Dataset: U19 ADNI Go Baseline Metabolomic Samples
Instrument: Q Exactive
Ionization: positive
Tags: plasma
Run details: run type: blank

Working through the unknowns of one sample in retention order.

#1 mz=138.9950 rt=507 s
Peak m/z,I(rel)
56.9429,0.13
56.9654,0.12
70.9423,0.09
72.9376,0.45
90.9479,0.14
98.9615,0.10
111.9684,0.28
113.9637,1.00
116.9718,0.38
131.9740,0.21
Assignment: Reads as inorganic or metal-containing ion.

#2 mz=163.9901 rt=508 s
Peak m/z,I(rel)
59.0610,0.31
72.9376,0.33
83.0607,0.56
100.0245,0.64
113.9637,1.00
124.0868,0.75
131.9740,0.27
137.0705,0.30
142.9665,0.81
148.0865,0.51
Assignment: Reads as iron adduct ion (FeC5H6N3+).

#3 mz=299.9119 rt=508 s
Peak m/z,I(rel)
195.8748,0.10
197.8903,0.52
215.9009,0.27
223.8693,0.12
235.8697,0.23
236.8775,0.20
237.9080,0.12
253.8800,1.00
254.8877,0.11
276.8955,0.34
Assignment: Reads as inorganic or metal-containing ion.

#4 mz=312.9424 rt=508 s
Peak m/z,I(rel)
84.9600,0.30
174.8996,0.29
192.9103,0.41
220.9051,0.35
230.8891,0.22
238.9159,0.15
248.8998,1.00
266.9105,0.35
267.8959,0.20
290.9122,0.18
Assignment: Reads as inorganic or metal-containing ion.

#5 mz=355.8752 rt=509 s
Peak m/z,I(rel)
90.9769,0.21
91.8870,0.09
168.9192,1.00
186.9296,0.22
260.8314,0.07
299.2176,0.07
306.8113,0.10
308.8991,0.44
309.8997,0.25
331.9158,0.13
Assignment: Reads as inorganic or metal-containing ion.

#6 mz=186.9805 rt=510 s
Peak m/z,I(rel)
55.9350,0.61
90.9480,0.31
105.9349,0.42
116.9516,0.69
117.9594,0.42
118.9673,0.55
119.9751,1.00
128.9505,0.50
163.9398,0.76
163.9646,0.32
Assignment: Reads as inorganic or metal-containing ion.

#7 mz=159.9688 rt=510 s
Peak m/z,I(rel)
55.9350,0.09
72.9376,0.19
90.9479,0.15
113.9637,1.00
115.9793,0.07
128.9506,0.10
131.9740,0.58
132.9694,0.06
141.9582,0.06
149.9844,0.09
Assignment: Reads as inorganic or metal-containing ion.

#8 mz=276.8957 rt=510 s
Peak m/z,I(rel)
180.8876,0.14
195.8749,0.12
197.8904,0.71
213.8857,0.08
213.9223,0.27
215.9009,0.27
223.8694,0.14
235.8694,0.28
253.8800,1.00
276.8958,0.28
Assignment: Reads as inorganic or metal-containing ion.

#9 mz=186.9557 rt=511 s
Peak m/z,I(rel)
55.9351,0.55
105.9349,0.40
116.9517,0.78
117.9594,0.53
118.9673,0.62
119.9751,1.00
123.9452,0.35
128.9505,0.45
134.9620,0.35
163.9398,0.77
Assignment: Reads as inorganic or metal-containing ion.

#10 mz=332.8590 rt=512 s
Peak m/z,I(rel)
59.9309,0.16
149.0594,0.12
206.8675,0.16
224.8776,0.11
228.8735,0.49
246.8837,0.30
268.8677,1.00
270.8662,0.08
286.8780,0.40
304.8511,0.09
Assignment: Reads as inorganic or metal-containing ion.

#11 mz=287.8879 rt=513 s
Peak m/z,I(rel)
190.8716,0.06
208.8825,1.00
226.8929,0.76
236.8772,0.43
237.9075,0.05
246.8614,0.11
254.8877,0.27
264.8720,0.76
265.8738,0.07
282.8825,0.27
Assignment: Reads as inorganic or metal-containing ion.

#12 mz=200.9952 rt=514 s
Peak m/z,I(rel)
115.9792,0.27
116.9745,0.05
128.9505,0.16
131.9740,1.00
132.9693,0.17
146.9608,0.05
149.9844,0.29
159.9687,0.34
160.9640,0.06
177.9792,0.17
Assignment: Reads as inorganic or metal-containing ion.

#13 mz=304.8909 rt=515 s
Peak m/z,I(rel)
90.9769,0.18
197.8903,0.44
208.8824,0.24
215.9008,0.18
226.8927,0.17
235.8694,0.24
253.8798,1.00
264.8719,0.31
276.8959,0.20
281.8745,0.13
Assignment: Reads as inorganic or metal-containing ion.

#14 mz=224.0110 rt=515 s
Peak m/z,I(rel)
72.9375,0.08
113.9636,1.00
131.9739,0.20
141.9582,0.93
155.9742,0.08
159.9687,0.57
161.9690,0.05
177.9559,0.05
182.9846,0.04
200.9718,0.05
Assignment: Reads as inorganic or metal-containing ion.

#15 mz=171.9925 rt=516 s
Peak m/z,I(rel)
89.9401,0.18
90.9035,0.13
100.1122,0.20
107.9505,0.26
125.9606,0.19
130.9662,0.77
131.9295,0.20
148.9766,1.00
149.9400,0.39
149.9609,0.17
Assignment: Reads as inorganic or metal-containing ion.
